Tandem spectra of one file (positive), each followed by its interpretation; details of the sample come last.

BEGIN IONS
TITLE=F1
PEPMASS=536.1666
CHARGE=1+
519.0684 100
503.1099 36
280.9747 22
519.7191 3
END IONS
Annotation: Likely siloxane background ion. A better scan would help confirm this. tR 331 s.

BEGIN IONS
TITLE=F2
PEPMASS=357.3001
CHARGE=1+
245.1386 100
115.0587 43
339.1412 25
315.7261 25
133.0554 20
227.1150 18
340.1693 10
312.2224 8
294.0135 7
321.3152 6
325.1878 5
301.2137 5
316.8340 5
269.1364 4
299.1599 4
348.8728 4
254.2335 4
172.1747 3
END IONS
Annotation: Best ion formula, uncertain: C21H41O4+. A better scan would help confirm this. Some main peaks are unassigned, so the spectrum may be mixed. tR 269 s.

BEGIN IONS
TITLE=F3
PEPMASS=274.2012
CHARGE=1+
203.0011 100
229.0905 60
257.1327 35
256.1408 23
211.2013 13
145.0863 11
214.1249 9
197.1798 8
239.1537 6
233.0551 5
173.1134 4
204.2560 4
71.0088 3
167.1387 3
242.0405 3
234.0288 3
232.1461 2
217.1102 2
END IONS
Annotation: Best ion formula, uncertain: C14H28NO4+. A better scan would help confirm this. Some main peaks are unassigned, so the spectrum may be mixed. tR 303 s.

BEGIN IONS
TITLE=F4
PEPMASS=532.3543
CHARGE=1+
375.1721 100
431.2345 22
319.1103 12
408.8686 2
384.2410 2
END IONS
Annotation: Candidate ion formulas, none certain: C31H51NO4P+, score 0.20. tR 307 s.

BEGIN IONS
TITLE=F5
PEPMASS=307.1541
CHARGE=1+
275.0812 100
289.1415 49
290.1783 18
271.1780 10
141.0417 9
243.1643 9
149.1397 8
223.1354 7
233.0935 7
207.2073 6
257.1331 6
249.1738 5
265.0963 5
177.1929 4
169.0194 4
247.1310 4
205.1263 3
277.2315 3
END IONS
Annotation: Best ion formula, uncertain: C17H23O5+. A better scan would help confirm this. Some main peaks are unassigned, so the spectrum may be mixed. tR 346 s.

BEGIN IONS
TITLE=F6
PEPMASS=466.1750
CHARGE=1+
393.0870 100 C15H23O8P2+ (loss of C4H11N)
337.0229 34 C11H15O8P2+
405.9132 6
440.6528 6
97.0655 6 C6H9O+
327.3231 6
123.0795 6
430.2696 6
435.8017 5
187.1187 5
430.7626 5
297.6924 5
129.0336 5 C9H5O+
END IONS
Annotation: Best ion formula, uncertain: C19H34NO8P2+. This ion alone may not settle the call. tR 349 s.

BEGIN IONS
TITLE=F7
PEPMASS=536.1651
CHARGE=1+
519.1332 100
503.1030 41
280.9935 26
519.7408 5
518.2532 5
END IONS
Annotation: Likely siloxane background ion. A better scan would help confirm this. tR 267 s.

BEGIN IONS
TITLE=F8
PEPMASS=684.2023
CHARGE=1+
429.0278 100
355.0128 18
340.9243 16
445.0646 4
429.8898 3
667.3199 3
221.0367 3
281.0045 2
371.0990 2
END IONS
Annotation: Likely siloxane background ion. A better scan would help confirm this. tR 288 s.

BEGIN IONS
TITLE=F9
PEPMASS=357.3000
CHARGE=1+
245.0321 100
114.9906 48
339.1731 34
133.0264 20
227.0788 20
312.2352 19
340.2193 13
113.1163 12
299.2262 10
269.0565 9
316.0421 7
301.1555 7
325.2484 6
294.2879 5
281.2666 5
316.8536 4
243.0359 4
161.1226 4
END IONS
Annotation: Best ion formula, uncertain: C21H41O4+. A better scan would help confirm this. Some main peaks are unassigned, so the spectrum may be mixed. tR 333 s.

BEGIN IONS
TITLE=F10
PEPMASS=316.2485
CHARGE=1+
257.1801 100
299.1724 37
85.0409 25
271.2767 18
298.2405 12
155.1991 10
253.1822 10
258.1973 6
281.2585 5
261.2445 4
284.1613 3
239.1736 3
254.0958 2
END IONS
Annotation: Best ion formula, uncertain: C17H34NO4+. Some main peaks are unassigned, so the spectrum may be mixed. tR 359 s.

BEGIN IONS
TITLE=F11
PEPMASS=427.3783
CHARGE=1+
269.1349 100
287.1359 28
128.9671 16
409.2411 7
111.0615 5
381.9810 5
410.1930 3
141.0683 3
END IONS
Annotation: Ion formula C26H51O4+; adduct and structure open. A better scan would help confirm this. Some main peaks are unassigned, so the spectrum may be mixed. tR 369 s.

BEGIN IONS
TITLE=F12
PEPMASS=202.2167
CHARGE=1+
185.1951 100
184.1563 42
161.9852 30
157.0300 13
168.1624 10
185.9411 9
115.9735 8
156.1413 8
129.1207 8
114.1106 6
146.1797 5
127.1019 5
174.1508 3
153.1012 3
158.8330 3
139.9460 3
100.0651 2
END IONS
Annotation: Best ion formula, uncertain: C12H28NO+. Some main peaks are unassigned, so the spectrum may be mixed. tR 314 s.

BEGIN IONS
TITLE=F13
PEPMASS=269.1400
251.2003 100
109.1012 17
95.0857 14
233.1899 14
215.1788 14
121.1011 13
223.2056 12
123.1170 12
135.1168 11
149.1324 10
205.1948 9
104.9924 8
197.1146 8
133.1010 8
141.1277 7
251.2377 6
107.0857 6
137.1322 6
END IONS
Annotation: Small ions: 149.1324 C11H17+, 141.1277 C9H17O+, 137.1322 C10H17+, 135.1168 C10H15+, 133.1010 C10H13+, 123.1170 C9H15+, 121.1011 C9H13+, 109.1012 C8H13+, 107.0857 C8H11+, 95.0857 C7H11+. tR 327 s.

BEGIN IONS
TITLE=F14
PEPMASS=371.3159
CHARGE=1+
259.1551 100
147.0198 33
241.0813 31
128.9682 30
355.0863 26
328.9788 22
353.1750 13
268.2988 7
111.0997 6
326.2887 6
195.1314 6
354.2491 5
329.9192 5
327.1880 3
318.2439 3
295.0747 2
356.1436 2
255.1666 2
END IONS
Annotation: Ion formula C22H43O4+; adduct and structure open. A better scan would help confirm this. Some main peaks are unassigned, so the spectrum may be mixed. tR 270 s.

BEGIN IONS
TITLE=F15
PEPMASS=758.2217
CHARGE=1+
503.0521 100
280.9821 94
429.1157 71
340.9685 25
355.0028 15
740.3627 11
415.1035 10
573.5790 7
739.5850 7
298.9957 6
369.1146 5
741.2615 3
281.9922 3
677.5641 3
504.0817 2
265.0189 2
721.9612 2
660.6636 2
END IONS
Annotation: Likely siloxane background ion. A better scan would help confirm this. tR 272 s.

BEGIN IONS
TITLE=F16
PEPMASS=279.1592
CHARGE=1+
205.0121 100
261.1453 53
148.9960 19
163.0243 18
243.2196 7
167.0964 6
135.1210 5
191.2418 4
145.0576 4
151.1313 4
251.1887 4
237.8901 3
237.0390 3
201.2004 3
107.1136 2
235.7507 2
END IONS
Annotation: Best ion formula, uncertain: C16H23O4+. A better scan would help confirm this. Some main peaks are unassigned, so the spectrum may be mixed. tR 351 s.

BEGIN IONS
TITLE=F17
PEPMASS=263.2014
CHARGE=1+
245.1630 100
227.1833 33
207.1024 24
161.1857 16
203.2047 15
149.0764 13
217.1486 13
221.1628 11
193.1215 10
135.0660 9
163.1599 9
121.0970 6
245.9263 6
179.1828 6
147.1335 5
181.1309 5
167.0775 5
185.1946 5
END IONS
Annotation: Ion formula C17H27O2+; adduct and structure open. A better scan would help confirm this. Some main peaks are unassigned, so the spectrum may be mixed. tR 332 s.

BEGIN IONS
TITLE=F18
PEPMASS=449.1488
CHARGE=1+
393.0865 100 C15H23O8P2+ (loss of C4H8)
337.0235 63 C11H15O8P2+
449.1489 29 C19H31O8P2+ (precursor)
260.9922 22 C5H11O8P2+
147.1172 3
END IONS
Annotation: Best ion formula, uncertain: C19H31O8P2+. A better scan would help confirm this. tR 347 s.
Chance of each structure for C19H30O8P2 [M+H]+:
  CC(C)(C)c1ccc(OP2(=O)OCC3(COP(=O)(O)OC3)CO2)c(C(C)(C)C)c1 0.32
  none of these 0.68

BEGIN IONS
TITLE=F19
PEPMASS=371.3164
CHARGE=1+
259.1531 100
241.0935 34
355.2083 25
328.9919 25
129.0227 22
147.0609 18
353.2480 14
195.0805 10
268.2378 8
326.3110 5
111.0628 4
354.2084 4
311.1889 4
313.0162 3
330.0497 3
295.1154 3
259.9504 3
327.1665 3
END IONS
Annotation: Ion formula C22H43O4+; adduct and structure open. A better scan would help confirm this. Some main peaks are unassigned, so the spectrum may be mixed. tR 337 s.

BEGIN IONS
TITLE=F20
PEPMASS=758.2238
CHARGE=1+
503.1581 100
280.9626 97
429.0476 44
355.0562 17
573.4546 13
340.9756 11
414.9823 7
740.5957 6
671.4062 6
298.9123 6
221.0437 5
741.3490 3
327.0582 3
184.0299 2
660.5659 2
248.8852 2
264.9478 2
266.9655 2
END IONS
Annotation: Likely siloxane background ion. A better scan would help confirm this. tR 335 s.

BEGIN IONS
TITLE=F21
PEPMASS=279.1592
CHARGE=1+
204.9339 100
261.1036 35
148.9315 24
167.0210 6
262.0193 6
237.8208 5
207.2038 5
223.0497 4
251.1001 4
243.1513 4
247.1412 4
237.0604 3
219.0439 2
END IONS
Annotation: Ion formula C16H23O4+; adduct and structure open. A better scan would help confirm this. Some main peaks are unassigned, so the spectrum may be mixed. tR 286 s.

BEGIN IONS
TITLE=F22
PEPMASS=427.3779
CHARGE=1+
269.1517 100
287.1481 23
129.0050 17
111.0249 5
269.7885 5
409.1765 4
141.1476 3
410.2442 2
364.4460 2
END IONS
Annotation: Ion formula C26H51O4+; adduct and structure open. A better scan would help confirm this. Some main peaks are unassigned, so the spectrum may be mixed. tR 306 s.

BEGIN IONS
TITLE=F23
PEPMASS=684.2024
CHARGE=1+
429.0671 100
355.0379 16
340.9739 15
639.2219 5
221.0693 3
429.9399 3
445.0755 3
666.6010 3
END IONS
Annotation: Likely siloxane background ion. A better scan would help confirm this. tR 354 s.

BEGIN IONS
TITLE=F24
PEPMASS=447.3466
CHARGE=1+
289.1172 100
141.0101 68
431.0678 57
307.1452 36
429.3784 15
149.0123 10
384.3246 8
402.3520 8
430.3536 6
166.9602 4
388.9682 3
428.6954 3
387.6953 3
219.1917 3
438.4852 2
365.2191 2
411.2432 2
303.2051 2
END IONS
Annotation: Best ion formula, uncertain: C28H47O4+. A better scan would help confirm this. Some main peaks are unassigned, so the spectrum may be mixed. tR 341 s.

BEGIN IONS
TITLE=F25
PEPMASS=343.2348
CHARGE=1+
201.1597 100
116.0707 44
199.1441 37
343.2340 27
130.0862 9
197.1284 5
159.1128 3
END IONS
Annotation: Small ions: 116.0707 C5H10NO2+. Candidate ion formulas, none certain: C16H31N4O4+, score 0.10. tR 267 s.

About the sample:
Sample origin: Mus musculus
Acquired on: LTQ Orbitrap Velos
Sample: time: 7 days; material: lung; method: lipidomics LC-MS/MS positive mode, LTQ Orbitrap Velos
Dataset: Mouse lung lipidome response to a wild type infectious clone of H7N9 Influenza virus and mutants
Tags: omics, lipidomics, H7N9
Repository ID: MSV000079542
